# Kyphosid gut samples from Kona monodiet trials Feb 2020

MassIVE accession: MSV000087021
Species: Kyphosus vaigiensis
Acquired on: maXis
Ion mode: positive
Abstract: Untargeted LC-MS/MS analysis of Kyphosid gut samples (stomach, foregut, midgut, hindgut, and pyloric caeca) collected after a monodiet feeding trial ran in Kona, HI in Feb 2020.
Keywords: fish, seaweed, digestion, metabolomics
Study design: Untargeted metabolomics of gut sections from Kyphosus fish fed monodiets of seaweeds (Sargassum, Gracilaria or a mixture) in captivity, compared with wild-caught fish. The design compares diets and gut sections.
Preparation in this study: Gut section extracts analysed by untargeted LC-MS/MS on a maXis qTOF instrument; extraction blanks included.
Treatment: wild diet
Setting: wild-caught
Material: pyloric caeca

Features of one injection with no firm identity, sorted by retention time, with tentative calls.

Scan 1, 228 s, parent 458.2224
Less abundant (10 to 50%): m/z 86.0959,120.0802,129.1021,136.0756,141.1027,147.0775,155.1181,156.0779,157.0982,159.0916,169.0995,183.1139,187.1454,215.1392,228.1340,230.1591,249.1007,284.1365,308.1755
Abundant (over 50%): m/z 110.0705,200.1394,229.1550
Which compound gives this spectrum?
By mass alone: 159.0916 C10H11N2+, 155.1181 C8H15N2O+, 141.1027 C7H13N2O+, 136.0756 C8H10NO+, 120.0802 C8H10N+, 110.0705 C5H8N3+, 86.0959 C5H12N+. Commonly read as 110.0705 (histidine immonium), 86.0959 (leucine or isoleucine immonium), though other structures fit.

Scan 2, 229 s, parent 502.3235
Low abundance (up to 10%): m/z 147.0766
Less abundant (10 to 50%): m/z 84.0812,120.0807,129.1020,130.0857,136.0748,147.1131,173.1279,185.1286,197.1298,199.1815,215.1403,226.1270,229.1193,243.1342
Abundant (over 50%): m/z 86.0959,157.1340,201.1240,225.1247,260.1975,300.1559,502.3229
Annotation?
Likely formula C23H43N5O7 ([M+H]+, ion C23H44N5O7+). Estimated probability 0.76.
Peak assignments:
  502.3229 C23H44N5O7+ precursor
  300.1559 C13H22N3O5+
  243.1342 C11H19N2O4+
  229.1193 C10H17N2O4+
  225.1247 C14H15N3+•
  215.1403 C13H17N3+•
  201.1240 C9H17N2O3+
  185.1286 C9H17N2O2+
  173.1279 C8H17N2O2+
  157.1340 C8H17N2O+
  147.1131 C6H15N2O2+
  147.0766 C5H11N2O3+
  136.0748 C8H10NO+
  130.0857 C6H12NO2+
  129.1020 C6H13N2O+
  120.0807 C8H10N+
  86.0959 C5H12N+
  84.0812 C5H10N+

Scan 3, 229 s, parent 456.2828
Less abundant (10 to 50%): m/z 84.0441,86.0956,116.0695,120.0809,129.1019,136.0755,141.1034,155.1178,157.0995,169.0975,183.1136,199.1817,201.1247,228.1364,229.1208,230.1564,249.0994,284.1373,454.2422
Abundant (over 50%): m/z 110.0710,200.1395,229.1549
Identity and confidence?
Likely formula C21H37N5O6 ([M+H]+, ion C21H38N5O6+). Estimated probability 0.85.
Peak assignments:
  284.1373 C13H20N2O5+•
  229.1549 C11H21N2O3+
  201.1247 C12H15N3+•
  200.1395 C9H18N3O2+
  183.1136 C9H15N2O2+
  169.0975 C8H13N2O2+
  155.1178 C8H15N2O+
  136.0755 C8H10NO+
  129.1019 C6H13N2O+
  120.0809 C8H10N+
  116.0695 C5H10NO2+
  110.0710 C5H8N3+
  86.0956 C5H12N+
  84.0441 C4H6NO+

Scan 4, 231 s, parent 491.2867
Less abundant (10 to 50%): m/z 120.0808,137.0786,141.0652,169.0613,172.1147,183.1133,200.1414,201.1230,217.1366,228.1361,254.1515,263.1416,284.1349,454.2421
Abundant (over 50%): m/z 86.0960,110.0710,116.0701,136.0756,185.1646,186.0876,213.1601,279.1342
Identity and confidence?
Likely formula C25H38N4O6 ([M+H]+, ion C25H39N4O6+). Estimated probability 0.74.
Peak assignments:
  284.1349 C13H20N2O5+•
  279.1342 C14H19N2O4+
  263.1416 C19H19O+
  213.1601 C11H21N2O2+
  201.1230 C9H17N2O3+
  186.0876 C7H12N3O3+
  185.1646 C10H21N2O+
  183.1133 C9H15N2O2+
  169.0613 C7H9N2O3+
  141.0652 C6H9N2O2+
  136.0756 C8H10NO+
  120.0808 C8H10N+
  116.0701 C5H10NO2+
  110.0710 C5H8N3+
  86.0960 C5H12N+

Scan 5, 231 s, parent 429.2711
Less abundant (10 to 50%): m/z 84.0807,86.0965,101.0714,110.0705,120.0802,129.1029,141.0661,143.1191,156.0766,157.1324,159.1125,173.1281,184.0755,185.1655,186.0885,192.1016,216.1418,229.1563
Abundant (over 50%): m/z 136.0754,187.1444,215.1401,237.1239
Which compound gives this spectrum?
Tentative composition C20H37N4O6+. A better scan would help confirm this. Estimated probability 0.83.
Peak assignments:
  237.1239 C12H17N2O3+
  229.1563 C14H19N3+•
  215.1401 C13H17N3+•
  192.1016 C11H14NO2+
  187.1444 C9H19N2O2+
  185.1655 C10H21N2O+
  184.0755 C12H10NO+
  173.1281 C8H17N2O2+
  159.1125 C7H15N2O2+
  157.1324 C8H17N2O+
  156.0766 C6H10N3O2+
  141.0661 C6H9N2O2+
  136.0754 C8H10NO+
  129.1029 C6H13N2O+
  120.0802 C8H10N+
  110.0705 C5H8N3+
  101.0714 C4H9N2O+
  86.0965 C5H12N+
  84.0807 C5H10N+

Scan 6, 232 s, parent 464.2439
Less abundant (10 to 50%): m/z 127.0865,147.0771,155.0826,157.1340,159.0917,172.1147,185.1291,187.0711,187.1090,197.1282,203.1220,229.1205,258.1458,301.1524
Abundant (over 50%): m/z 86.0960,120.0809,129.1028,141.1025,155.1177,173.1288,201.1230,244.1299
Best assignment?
By mass alone: 157.1340 C8H17N2O+, 141.1025 C7H13N2O+, 129.1028 C6H13N2O+, 120.0809 C8H10N+, 86.0960 C5H12N+. Commonly read as 120.0809 (phenylalanine immonium), 86.0960 (leucine or isoleucine immonium), though other structures fit.

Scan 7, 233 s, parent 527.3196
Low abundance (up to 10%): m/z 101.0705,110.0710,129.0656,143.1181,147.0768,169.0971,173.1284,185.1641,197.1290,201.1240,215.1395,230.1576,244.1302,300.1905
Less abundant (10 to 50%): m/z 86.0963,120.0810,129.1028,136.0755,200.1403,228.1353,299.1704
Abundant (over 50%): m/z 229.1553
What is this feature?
Likely formula C24H42N6O7 ([M+H]+, ion C24H43N6O7+). Estimated probability 0.80.
Peak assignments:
  300.1905 C14H26N3O4+
  299.1704 C13H23N4O4+
  229.1553 C11H21N2O3+
  215.1395 C10H19N2O3+
  201.1240 C9H17N2O3+
  197.1290 C10H17N2O2+
  185.1641 C10H21N2O+
  173.1284 C8H17N2O2+
  169.0971 C8H13N2O2+
  147.0768 C5H11N2O3+
  143.1181 C7H15N2O+
  136.0755 C8H10NO+
  129.1028 C6H13N2O+
  129.0656 C5H9N2O2+
  120.0810 C8H10N+
  110.0710 C5H8N3+
  101.0705 C4H9N2O+
  86.0963 C5H12N+

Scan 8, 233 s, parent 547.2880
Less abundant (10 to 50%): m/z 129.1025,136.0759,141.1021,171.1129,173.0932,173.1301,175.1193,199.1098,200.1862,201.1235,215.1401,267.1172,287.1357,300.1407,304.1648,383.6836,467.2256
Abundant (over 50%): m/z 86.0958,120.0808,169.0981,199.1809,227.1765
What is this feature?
By mass alone: 136.0759 C8H10NO+, 129.1025 C6H13N2O+, 120.0808 C8H10N+, 86.0958 C5H12N+. Commonly read as 136.0759 (tyrosine immonium), 120.0808 (phenylalanine immonium), 86.0958 (leucine or isoleucine immonium), though other structures fit.

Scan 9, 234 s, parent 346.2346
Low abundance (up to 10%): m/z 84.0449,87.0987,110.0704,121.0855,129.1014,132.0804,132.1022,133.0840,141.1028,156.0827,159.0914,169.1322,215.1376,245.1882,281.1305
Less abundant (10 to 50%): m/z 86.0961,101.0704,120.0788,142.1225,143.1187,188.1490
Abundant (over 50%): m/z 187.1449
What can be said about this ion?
Tentatively Thr-Leu-Ile, CCC(C)C(NC(=O)C(CC(C)C)NC(=O)C(N)C(C)O)C(=O)O or a related isomer (C16H31N3O5, [M+H]+). Estimated probability 0.51.
Peak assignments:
  215.1376 C10H19N2O3+
  187.1449 C9H19N2O2+
  169.1322 C9H17N2O+
  159.0914 C10H11N2+
  142.1225 C8H16NO+
  132.1022 C6H14NO2+
  132.0804 C9H10N+
  110.0704 C5H8N3+
  101.0704 C4H9N2O+
  86.0961 C5H12N+
  84.0449 C4H6NO+
Candidates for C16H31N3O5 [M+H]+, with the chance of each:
  Thr-Ile-Leu, CCC(C)C(NC(=O)C(N)C(C)O)C(=O)NC(CC(C)C)C(=O)O, p=0.10
  Thr-Ile-Ile, CCC(C)C(NC(=O)C(NC(=O)C(N)C(C)O)C(C)CC)C(=O)O, p=0.08
  Thr-Leu-Ile, CCC(C)C(NC(=O)C(CC(C)C)NC(=O)C(N)C(C)O)C(=O)O, p=0.05
  Thr-Leu-Leu, CC(C)CC(NC(=O)C(CC(C)C)NC(=O)C(N)C(C)O)C(=O)O, p=0.04
  other, p=0.73

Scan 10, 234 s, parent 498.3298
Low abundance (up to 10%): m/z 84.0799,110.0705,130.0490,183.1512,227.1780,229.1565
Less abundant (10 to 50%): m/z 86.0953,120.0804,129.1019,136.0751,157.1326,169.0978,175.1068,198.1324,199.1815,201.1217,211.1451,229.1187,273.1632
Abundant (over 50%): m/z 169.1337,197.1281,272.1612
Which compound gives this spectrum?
Tentative composition C24H44N5O6+. Estimated probability 0.72.
Peak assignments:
  229.1187 C10H17N2O4+
  227.1780 C17H23+
  211.1451 C11H19N2O2+
  197.1281 C10H17N2O2+
  175.1068 C7H15N2O3+
  169.1337 C9H17N2O+
  169.0978 C8H13N2O2+
  157.1326 C8H17N2O+
  136.0751 C8H10NO+
  130.0490 C5H8NO3+
  129.1019 C6H13N2O+
  120.0804 C8H10N+
  110.0705 C5H8N3+
  86.0953 C5H12N+
  84.0799 C5H10N+

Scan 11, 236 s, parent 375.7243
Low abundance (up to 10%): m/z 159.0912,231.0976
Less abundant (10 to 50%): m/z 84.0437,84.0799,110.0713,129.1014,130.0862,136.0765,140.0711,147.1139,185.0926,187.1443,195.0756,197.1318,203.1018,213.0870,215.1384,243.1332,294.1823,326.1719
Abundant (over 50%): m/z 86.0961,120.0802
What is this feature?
By mass alone: 159.0912 C10H11N2+, 140.0711 C7H10NO2+, 120.0802 C8H10N+, 86.0961 C5H12N+, 84.0799 C5H10N+, 84.0437 C4H6NO+. Commonly read as 120.0802 (phenylalanine immonium), 86.0961 (leucine or isoleucine immonium), 84.0799 (lysine or pipecolate immonium), though other structures fit.

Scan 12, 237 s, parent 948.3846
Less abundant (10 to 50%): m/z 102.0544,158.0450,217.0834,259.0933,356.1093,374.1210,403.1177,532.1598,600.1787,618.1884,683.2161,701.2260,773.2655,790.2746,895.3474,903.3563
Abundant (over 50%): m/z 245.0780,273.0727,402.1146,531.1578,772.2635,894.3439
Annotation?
Neutral losses: CH3NO to 903.3563. By mass alone: 102.0544 C4H8NO2+.

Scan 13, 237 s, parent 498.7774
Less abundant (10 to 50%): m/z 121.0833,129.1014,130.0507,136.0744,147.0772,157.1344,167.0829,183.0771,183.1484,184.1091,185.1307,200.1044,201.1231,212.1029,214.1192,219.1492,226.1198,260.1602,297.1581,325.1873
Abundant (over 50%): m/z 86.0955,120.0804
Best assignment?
By mass alone: 120.0804 C8H10N+, 86.0955 C5H12N+. Commonly read as 120.0804 (phenylalanine immonium), 86.0955 (leucine or isoleucine immonium), though other structures fit.

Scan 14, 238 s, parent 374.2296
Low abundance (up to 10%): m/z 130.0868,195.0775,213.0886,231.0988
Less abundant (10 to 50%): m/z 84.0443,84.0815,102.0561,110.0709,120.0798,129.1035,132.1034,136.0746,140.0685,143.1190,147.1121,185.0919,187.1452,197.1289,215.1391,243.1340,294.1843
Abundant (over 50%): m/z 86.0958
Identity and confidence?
Likely formula C17H31N3O6 ([M+H]+, ion C17H32N3O6+). Estimated probability 0.76.
Peak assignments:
  243.1340 C11H19N2O4+
  215.1391 C10H19N2O3+
  197.1289 C10H17N2O2+
  185.0919 C8H13N2O3+
  147.1121 C6H15N2O2+
  136.0746 C8H10NO+
  130.0868 C6H12NO2+
  120.0798 C8H10N+
  110.0709 C5H8N3+
  86.0958 C5H12N+
  84.0815 C5H10N+
  84.0443 C4H6NO+
Candidates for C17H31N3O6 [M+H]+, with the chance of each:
  Ile-Glu-Ile, CCC(C)C(N)C(=O)NC(CCC(=O)O)C(=O)NC(C(=O)O)C(C)CC, p=0.10
  Ile-Glu-Leu, CCC(C)C(N)C(=O)NC(CCC(=O)O)C(=O)NC(CC(C)C)C(=O)O, p=0.10
  Leu-Glu-Leu, CC(C)CC(N)C(=O)NC(CCC(=O)O)C(=O)NC(CC(C)C)C(=O)O, p=0.09
  Leu-Glu-Ile, CCC(C)C(NC(=O)C(CCC(=O)O)NC(=O)C(N)CC(C)C)C(=O)O, p=0.08
  Glu-Ile-Leu, CCC(C)C(NC(=O)C(N)CCC(=O)O)C(=O)NC(CC(C)C)C(=O)O, p=0.06
  other, p=0.57

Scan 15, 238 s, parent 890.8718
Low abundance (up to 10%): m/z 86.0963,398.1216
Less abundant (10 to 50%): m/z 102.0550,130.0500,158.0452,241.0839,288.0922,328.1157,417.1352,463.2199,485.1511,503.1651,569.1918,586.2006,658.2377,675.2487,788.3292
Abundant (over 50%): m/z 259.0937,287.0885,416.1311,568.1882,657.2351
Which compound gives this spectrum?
By mass alone: 130.0500 C5H8NO3+, 102.0550 C4H8NO2+, 86.0963 C5H12N+.

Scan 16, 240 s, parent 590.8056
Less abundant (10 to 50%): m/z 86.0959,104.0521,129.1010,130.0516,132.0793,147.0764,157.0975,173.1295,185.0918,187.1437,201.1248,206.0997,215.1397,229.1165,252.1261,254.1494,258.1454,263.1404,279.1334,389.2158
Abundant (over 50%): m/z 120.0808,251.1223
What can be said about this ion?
By mass alone: 120.0808 C8H10N+, 86.0959 C5H12N+. Commonly read as 120.0808 (phenylalanine immonium), 86.0959 (leucine or isoleucine immonium), though other structures fit.

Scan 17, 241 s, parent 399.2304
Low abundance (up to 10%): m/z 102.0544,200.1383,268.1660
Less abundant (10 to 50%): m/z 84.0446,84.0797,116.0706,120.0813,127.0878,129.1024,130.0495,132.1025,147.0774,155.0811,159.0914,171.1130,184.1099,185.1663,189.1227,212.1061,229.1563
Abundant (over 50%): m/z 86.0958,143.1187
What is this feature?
By mass alone: 159.0914 C10H11N2+, 132.1025 C6H14NO2+, 130.0495 C5H8NO3+, 129.1024 C6H13N2O+, 120.0813 C8H10N+, 116.0706 C5H10NO2+, 102.0544 C4H8NO2+, 86.0958 C5H12N+, 84.0797 C5H10N+, 84.0446 C4H6NO+. Commonly read as 120.0813 (phenylalanine immonium), 86.0958 (leucine or isoleucine immonium), though other structures fit.

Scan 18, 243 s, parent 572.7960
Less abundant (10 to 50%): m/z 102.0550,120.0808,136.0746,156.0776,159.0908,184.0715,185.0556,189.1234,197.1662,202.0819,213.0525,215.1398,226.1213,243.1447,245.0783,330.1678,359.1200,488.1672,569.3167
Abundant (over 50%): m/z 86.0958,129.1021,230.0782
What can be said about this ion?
By mass alone: 159.0908 C10H11N2+, 120.0808 C8H10N+, 102.0550 C4H8NO2+, 86.0958 C5H12N+. Commonly read as 159.0908 (tryptophan immonium), 120.0808 (phenylalanine immonium), though other structures fit.

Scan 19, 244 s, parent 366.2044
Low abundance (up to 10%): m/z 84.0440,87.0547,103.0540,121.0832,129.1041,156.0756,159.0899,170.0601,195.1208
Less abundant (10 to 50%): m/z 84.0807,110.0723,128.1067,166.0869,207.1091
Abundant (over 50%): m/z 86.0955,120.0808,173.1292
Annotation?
Tentatively Ser-Leu-Phe, CC(C)CC(NC(=O)C(N)CO)C(=O)NC(Cc1ccccc1)C(=O)O or a related isomer (C18H27N3O5, [M+H]+). Class: Polypeptides. Estimated probability 0.52.
Peak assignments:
  173.1292 C8H17N2O2+
  170.0601 C11H8NO+
  166.0869 C9H12NO2+
  156.0756 C6H10N3O2+
  128.1067 C7H14NO+
  120.0808 C8H10N+
  103.0540 C8H7+
  87.0547 C3H7N2O+
  86.0955 C5H12N+
  84.0807 C5H10N+
  84.0440 C4H6NO+
Candidates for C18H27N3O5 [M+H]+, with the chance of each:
  Ser-Leu-Phe, CC(C)CC(NC(=O)C(N)CO)C(=O)NC(Cc1ccccc1)C(=O)O, p=0.26
  Ser-Ile-Phe, CCC(C)C(NC(=O)C(N)CO)C(=O)NC(Cc1ccccc1)C(=O)O, p=0.07
  other, p=0.67

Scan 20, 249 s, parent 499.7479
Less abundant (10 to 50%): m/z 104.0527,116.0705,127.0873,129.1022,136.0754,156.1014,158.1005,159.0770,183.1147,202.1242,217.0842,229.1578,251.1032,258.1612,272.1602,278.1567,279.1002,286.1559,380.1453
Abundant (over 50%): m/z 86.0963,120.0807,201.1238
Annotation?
By mass alone: 129.1022 C6H13N2O+, 127.0873 C6H11N2O+, 120.0807 C8H10N+, 116.0705 C5H10NO2+, 86.0963 C5H12N+. Commonly read as 120.0807 (phenylalanine immonium), 86.0963 (leucine or isoleucine immonium), though other structures fit.

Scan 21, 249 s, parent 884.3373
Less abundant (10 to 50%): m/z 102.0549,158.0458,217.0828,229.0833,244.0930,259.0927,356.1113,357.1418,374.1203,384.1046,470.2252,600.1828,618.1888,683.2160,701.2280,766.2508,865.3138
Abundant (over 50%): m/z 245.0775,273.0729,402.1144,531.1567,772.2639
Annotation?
By mass alone: 102.0549 C4H8NO2+.

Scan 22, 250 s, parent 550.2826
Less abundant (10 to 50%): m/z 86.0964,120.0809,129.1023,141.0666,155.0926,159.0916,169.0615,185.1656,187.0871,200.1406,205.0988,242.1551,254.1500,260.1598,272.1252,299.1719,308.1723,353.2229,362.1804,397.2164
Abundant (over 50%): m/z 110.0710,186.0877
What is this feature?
By mass alone: 159.0916 C10H11N2+, 129.1023 C6H13N2O+, 120.0809 C8H10N+, 86.0964 C5H12N+. Commonly read as 159.0916 (tryptophan immonium), 120.0809 (phenylalanine immonium), though other structures fit.
